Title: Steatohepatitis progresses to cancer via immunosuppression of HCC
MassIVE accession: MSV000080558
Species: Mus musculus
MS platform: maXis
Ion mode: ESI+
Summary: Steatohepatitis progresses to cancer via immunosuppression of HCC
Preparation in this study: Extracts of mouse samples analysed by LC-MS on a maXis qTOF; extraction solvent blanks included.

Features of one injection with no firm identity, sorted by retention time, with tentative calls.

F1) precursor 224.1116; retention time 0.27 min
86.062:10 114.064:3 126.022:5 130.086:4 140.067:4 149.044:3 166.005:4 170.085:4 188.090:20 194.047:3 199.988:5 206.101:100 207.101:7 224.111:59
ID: Ion formula probably C8H18NO6+. This spectrum alone may not be enough to confirm it.
Annotated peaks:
- m/z 224.111 precursor
- m/z 206.101 C8H16NO5+ (loss of H2O)
Possible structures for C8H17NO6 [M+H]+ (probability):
- O=CC(NCCO)C(O)C(O)C(O)CO (in silico) 0.06
- 3-(2-hydroxyethylamino)-6-(hydroxymethyl)oxane-2,4,5-triol, OCCNC1C(O)OC(CO)C(O)C1O 0.04
- something else 0.90

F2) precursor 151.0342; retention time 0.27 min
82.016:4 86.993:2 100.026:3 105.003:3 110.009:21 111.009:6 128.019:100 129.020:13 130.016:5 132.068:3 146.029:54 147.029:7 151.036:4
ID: Likely magnesium adduct ion: MgC5H7N2O2+.

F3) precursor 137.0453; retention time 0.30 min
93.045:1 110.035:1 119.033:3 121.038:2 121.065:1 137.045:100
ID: Losses from the precursor: HCN to 110.035. No formula scored well. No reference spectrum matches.

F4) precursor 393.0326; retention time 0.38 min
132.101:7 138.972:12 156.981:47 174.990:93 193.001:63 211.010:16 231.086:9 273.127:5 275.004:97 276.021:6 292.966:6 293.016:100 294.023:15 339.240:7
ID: Likely metal adduct ion.

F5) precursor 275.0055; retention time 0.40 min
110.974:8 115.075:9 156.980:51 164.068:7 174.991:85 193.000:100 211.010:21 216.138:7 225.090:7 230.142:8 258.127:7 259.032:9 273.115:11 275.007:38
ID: Likely metal adduct ion.

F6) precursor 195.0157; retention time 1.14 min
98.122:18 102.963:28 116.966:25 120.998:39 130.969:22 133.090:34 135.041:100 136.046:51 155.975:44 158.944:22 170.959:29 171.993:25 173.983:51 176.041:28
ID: Likely inorganic or metal-containing ion. A better scan would help confirm this.

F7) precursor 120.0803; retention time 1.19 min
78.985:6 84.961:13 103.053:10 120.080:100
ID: Composition C8H10N+; not identified further.

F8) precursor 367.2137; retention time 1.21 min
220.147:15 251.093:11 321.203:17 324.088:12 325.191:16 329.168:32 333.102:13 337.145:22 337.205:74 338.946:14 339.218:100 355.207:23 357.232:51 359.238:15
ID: Losses from the precursor: CO to 339.218, CH2O to 337.205. No formula scored well. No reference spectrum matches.

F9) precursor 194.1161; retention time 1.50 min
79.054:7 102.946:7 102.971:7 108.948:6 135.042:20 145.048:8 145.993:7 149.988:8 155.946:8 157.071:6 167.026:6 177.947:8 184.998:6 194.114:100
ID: By mass alone: 79.054 C6H7+. No formula scored well. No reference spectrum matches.

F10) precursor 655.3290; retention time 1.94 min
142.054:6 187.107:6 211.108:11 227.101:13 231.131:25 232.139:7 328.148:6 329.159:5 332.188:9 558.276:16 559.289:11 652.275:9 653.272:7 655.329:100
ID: Ion formula probably C29H47N6O11+. A better scan would help confirm this.
Annotated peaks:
- m/z 655.329 precursor
- m/z 558.276 C24H40N5O10+ (loss of C5H7NO)
- m/z 332.188 C20H22N5+
- m/z 232.139 C8H18N5O3+
- m/z 227.101 C10H15N2O4+
- m/z 211.108 C10H15N2O3+
- m/z 187.107 C8H15N2O3+

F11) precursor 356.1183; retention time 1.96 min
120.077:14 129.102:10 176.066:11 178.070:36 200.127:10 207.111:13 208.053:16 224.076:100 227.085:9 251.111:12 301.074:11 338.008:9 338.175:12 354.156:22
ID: Ion C13H18N5O7+, likely [M+H]+ of C13H17N5O7; structure open.
Annotated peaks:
- m/z 178.070 C6H12NO5+
- m/z 176.066 C5H10N3O4+
- m/z 129.102 C6H13N2O+
- m/z 120.077 C3H10N3O2+
Possible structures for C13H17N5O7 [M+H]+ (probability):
- CC(Nc1nc(O)c2ncn(C3OC(CO)C(O)C3O)c2n1)C(=O)O 0.43
- CC1(O)Nc2nc3c(ncn3C3OC(CO)C(O)C3O)c(=O)n2C1O 0.04
- something else 0.53

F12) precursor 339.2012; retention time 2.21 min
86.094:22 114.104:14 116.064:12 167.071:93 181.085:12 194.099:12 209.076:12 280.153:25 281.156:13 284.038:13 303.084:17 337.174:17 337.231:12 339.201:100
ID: Ion formula probably C16H27N4O4+. A better scan would help confirm this.

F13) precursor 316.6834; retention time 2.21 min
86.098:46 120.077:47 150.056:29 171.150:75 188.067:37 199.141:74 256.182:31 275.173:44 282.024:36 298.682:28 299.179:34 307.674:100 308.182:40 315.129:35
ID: No formula scored well. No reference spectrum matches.

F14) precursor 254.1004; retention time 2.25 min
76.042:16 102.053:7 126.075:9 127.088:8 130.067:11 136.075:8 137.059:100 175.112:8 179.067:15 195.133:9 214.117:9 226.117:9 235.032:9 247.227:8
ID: Ion formula probably C12H16NO5+.
Annotated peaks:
- m/z 137.059 C8H9O2+
- m/z 136.075 C8H10NO+

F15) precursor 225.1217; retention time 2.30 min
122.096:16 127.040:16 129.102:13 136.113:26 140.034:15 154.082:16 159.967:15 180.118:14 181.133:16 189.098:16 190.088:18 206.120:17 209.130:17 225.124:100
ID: Ion formula probably C11H17N2O3+. A better scan would help confirm this.

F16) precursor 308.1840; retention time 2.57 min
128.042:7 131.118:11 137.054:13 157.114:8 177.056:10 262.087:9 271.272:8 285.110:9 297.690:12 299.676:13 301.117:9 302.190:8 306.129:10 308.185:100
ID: Ion formula probably C17H26NO4+.

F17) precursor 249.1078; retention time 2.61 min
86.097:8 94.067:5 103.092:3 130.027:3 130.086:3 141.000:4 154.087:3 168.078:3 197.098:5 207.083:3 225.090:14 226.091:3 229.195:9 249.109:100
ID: By mass alone: 86.097 C5H12N+. Possible markers: 86.097 (leucine or isoleucine immonium). No formula scored well. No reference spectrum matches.

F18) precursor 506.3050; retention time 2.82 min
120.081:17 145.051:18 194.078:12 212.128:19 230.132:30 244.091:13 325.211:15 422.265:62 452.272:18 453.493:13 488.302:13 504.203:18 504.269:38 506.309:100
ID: Losses from the precursor: 3 H2O to 452.272. By mass alone: 120.081 C8H10N+. Possible markers: 120.081 (phenylalanine immonium). No formula scored well. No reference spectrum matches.

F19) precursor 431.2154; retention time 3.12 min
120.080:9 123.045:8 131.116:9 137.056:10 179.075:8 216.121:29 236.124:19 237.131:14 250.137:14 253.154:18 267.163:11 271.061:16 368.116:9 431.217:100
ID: By mass alone: 123.045 C7H7O2+. No formula scored well. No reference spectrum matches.

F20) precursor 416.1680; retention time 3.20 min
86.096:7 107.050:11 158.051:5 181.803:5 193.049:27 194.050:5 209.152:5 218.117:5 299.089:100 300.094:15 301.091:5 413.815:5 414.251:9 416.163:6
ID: Ion formula probably C22H26NO7+. A better scan would help confirm this.

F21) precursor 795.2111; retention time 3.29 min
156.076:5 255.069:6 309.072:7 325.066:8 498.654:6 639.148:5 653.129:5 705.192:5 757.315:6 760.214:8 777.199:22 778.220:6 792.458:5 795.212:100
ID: Ion formula probably C37H40NaO18+. This ion alone may not settle the call.
Annotated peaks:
- m/z 795.212 precursor
- m/z 777.199 C37H38NaO17+ (loss of H2O)
- m/z 309.072 C16H14NaO5+

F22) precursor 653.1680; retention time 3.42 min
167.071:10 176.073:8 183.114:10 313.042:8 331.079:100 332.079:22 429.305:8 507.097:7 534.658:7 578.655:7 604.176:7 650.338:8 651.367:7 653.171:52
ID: Ion formula probably C29H33O17+. Likely class: Flavonoids.
Annotated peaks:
- m/z 653.171 precursor
- m/z 507.097 C19H23O16+
- m/z 331.079 C17H15O7+
- m/z 167.071 C9H11O3+
Possible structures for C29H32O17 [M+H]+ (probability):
- Tricin 7-[rhamnosyl-(1->2)-galacturonide], COc1cc(-c2cc(=O)c3c(O)cc(OC4OC(C(=O)O)C(O)C(O)C4OC4OC(C)C(O)C(O)C4O)cc3o2)cc(OC)c1O 0.08
- COc1cc(-c2cc(=O)c3c(O)cc(OC4OC(C(=O)O)C(OC5OC(C)C(O)C(O)C5O)C(O)C4O)cc3o2)cc(OC)c1O 0.03
- something else 0.89

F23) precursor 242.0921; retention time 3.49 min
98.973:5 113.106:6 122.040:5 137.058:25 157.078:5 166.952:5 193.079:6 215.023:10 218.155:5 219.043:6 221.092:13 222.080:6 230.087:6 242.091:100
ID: No formula scored well. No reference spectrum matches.

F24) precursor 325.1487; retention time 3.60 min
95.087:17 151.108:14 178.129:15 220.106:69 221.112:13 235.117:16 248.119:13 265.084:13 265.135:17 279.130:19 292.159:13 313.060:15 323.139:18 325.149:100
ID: No formula scored well. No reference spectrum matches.

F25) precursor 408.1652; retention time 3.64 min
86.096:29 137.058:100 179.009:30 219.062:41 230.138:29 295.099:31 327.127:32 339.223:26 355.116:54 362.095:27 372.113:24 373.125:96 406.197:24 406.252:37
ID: Ion formula probably C20H26NO8+. This ion alone may not settle the call.

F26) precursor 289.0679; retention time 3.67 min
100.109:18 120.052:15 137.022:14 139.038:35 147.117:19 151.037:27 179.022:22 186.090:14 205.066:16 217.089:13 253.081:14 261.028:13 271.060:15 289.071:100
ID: Composition C15H13O6+; not identified further. A better scan would help confirm this. Much of the strong signal is not assigned to this ion.

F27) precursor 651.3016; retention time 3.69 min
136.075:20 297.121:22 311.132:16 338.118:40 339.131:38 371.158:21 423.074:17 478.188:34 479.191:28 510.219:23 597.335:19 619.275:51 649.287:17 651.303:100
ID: Ion C34H43N4O9+, likely [M+H]+ of C34H42N4O9; structure open. A better scan would help confirm this.
Annotated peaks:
- m/z 651.303 precursor
- m/z 619.275 C33H39N4O8+ (loss of CH4O)
- m/z 479.191 C25H27N4O6+
- m/z 478.188 C27H28NO7+
- m/z 297.121 C17H17N2O3+
- m/z 136.075 C8H10NO+
Possible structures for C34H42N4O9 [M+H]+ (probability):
- COC(=O)C1C(=O)c2c([nH]c(CC3NC(=O)C(C)=C3CCO)c2C)C1c1[nH]c(CC2NC(=O)C(CCO)=C2C)c(C)c1CCC(=O)O (in silico) 0.12
- something else 0.88

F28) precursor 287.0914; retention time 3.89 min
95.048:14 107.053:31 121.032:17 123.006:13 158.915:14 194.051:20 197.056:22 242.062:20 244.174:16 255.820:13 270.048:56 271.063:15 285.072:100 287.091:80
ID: Ion formula probably C16H15O5+. A better scan would help confirm this. Much of the strong signal is not assigned to this ion.

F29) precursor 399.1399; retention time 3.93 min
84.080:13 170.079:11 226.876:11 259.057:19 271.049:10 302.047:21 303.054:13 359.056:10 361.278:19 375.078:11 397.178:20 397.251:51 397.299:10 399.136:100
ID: By mass alone: 84.080 C5H10N+. Possible markers: 84.080 (lysine or pipecolate immonium). No formula scored well. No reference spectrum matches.
